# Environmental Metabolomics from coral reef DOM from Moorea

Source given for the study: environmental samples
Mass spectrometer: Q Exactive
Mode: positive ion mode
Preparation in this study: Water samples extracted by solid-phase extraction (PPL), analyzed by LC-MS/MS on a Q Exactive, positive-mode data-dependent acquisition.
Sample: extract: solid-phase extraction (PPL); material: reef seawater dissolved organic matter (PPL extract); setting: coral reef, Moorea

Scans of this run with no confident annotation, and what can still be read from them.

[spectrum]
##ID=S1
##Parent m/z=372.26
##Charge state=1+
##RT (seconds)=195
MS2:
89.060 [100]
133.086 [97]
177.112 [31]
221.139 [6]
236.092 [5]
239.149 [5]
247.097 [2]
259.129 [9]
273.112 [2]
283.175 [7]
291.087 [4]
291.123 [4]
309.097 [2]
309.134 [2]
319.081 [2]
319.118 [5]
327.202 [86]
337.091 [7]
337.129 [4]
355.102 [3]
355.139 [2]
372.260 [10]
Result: By mass alone: 133.086 C6H13O3+, 89.060 C4H9O2+.

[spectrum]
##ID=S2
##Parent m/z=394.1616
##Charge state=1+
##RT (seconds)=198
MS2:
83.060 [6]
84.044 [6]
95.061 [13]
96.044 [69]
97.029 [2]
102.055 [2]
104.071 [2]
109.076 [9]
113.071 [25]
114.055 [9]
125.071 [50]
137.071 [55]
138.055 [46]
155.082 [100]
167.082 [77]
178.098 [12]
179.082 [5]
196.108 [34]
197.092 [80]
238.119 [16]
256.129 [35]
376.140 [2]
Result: By mass alone: 167.082 C8H11N2O2+, 155.082 C7H11N2O2+, 138.055 C7H8NO2+, 137.071 C7H9N2O+, 125.071 C6H9N2O+, 114.055 C5H8NO2+, 113.071 C5H9N2O+, 109.076 C6H9N2+, 96.044 C5H6NO+, 95.061 C5H7N2+, 84.044 C4H6NO+, 83.060 C4H7N2+.

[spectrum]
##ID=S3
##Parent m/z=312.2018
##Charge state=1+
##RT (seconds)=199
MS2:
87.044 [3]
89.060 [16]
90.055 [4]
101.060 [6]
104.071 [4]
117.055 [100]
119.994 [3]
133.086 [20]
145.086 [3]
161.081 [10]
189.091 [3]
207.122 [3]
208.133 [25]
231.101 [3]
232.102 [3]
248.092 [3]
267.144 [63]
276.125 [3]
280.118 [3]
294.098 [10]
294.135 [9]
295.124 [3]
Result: By mass alone: 133.086 C6H13O3+, 101.060 C5H9O2+, 89.060 C4H9O2+.

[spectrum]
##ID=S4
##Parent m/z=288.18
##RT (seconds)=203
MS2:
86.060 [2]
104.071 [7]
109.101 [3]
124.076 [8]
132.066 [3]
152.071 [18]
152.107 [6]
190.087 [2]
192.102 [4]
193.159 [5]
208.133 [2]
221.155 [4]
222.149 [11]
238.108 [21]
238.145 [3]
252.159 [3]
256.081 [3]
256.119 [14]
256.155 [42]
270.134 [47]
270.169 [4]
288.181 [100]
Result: By mass alone: 152.107 C9H14NO+, 132.066 C5H10NO3+, 124.076 C7H10NO+, 109.101 C8H13+, 104.071 C4H10NO2+, 86.060 C4H8NO+.

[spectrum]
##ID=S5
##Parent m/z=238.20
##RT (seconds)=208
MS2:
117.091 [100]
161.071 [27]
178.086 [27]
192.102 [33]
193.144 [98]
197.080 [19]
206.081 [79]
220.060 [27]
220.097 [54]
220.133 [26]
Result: Not annotated.

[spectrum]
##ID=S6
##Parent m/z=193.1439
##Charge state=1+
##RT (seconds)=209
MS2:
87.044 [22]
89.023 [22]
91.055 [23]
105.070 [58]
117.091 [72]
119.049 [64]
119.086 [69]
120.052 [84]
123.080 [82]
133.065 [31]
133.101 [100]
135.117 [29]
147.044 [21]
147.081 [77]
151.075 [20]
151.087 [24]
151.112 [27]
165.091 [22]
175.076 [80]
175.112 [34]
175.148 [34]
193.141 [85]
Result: By mass alone: 117.091 C6H13O2+.

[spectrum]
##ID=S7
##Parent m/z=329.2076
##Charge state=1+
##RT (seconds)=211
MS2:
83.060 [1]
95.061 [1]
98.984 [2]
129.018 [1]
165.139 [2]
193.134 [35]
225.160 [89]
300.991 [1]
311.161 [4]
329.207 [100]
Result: Unassigned.

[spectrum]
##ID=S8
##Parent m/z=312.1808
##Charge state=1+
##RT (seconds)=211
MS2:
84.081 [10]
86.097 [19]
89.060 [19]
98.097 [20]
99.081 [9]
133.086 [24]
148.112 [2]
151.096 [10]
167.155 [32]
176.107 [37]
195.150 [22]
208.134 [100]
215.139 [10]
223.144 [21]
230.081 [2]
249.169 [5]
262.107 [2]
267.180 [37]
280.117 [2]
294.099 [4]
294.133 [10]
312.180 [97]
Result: By mass alone: 167.155 C10H19N2+, 151.096 C6H15O4+, 133.086 C6H13O3+, 99.081 C6H11O+, 98.097 C6H12N+, 89.060 C4H9O2+, 86.097 C5H12N+, 84.081 C5H10N+.

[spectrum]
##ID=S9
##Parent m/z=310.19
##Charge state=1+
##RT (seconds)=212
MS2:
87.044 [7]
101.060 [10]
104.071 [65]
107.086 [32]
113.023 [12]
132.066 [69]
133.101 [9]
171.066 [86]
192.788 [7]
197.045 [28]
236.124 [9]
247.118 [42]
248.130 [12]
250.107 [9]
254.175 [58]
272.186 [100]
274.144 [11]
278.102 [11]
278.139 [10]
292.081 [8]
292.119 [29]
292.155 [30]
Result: By mass alone: 133.101 C10H13+, 132.066 C5H10NO3+, 107.086 C8H11+, 104.071 C4H10NO2+, 101.060 C5H9O2+, 87.044 C4H7O2+.

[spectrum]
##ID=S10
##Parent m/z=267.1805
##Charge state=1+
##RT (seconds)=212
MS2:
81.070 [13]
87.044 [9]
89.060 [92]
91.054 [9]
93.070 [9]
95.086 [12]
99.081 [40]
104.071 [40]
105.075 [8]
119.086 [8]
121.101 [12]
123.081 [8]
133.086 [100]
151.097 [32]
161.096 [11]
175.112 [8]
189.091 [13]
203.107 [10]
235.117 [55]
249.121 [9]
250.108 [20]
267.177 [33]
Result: By mass alone: 151.097 C6H15O4+, 133.086 C6H13O3+, 104.071 C4H10NO2+, 89.060 C4H9O2+.

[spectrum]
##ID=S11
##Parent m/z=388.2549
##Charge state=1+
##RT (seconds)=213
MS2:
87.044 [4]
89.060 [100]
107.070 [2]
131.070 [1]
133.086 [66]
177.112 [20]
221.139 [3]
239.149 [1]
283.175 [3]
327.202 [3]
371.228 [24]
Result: By mass alone: 133.086 C6H13O3+, 89.060 C4H9O2+.

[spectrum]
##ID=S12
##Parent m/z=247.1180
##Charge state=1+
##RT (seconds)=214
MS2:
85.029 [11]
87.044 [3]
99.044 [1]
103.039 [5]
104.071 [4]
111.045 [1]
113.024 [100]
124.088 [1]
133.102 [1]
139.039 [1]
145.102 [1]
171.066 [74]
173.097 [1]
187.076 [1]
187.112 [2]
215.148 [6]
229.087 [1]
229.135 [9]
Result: By mass alone: 171.066 C8H11O4+, 113.024 C5H5O3+, 85.029 C4H5O2+.

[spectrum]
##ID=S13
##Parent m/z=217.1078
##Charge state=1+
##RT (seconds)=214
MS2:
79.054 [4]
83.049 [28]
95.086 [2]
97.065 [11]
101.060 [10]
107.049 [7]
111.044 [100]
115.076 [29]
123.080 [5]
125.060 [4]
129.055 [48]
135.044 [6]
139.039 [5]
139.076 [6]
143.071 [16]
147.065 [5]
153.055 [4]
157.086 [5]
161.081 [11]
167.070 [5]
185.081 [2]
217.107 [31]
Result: By mass alone: 161.081 C7H13O4+, 147.065 C6H11O4+, 143.071 C7H11O3+, 139.076 C8H11O2+, 129.055 C6H9O3+, 115.076 C6H11O2+, 111.044 C6H7O2+, 101.060 C5H9O2+, 97.065 C6H9O+, 83.049 C5H7O+.

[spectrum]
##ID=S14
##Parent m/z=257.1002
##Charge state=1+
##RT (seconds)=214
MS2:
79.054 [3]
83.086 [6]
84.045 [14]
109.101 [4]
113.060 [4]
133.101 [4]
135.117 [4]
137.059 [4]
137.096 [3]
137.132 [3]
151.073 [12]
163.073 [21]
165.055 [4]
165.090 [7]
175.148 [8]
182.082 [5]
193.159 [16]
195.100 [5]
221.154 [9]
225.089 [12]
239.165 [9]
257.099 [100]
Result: By mass alone: 137.096 C9H13O+, 133.101 C10H13+, 113.060 C6H9O2+, 109.101 C8H13+, 84.045 C4H6NO+, 83.086 C6H11+, 79.054 C6H7+.

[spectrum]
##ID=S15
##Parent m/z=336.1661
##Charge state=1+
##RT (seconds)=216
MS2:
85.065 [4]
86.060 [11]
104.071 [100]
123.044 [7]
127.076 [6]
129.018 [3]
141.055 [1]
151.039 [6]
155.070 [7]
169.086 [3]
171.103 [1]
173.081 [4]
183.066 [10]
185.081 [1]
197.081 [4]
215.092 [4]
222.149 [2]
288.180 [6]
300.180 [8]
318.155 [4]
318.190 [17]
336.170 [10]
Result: By mass alone: 155.070 C8H11O3+, 127.076 C7H11O2+, 123.044 C7H7O2+, 104.071 C4H10NO2+, 86.060 C4H8NO+.

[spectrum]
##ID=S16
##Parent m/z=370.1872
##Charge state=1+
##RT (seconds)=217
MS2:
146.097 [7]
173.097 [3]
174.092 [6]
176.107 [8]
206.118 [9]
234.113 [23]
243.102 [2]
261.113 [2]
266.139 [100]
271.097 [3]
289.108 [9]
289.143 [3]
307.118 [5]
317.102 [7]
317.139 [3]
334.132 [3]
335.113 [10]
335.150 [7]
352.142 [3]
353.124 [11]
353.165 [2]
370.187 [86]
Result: Likely metal adduct ion. Estimated probability 0.51.

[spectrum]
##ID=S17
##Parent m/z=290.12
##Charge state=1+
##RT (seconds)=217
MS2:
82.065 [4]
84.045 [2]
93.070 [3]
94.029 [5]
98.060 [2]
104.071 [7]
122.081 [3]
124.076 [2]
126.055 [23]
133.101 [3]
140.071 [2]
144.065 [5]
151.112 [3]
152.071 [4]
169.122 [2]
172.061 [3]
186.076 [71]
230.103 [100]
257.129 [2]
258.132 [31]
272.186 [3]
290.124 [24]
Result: By mass alone: 126.055 C6H8NO2+, 104.071 C4H10NO2+.

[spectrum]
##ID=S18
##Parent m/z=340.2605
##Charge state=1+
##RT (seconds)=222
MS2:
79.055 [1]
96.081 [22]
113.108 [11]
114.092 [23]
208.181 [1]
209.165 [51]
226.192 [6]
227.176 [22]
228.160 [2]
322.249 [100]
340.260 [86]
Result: By mass alone: 114.092 C6H12NO+, 113.108 C6H13N2+, 96.081 C6H10N+.

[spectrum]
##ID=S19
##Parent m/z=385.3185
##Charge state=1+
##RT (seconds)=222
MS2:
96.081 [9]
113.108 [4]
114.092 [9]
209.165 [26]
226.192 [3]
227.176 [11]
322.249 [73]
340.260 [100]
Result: By mass alone: 114.092 C6H12NO+, 96.081 C6H10N+.

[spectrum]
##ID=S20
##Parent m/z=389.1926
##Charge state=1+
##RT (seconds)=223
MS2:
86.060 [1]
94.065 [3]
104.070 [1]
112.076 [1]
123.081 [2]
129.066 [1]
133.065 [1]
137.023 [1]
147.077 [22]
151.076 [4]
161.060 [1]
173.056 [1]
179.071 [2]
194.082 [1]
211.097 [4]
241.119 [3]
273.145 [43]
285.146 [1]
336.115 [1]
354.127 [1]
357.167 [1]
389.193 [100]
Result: By mass alone: 151.076 C9H11O2+, 147.077 C5H11N2O3+, 123.081 C8H11O+, 94.065 C6H8N+.

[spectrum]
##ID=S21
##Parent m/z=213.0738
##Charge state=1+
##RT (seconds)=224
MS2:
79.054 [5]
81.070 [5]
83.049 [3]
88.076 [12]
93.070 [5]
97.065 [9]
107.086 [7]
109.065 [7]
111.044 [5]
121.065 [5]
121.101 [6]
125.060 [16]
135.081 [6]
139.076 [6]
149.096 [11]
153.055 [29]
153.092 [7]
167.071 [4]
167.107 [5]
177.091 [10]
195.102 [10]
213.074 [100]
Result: By mass alone: 97.065 C6H9O+, 83.049 C5H7O+, 81.070 C6H9+.

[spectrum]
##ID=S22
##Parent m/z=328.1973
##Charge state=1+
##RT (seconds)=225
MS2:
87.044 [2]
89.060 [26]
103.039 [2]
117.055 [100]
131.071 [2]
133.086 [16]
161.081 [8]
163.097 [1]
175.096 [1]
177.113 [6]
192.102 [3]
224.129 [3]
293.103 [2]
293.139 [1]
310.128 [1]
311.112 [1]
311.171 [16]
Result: By mass alone: 133.086 C6H13O3+, 117.055 C5H9O3+, 89.060 C4H9O2+.
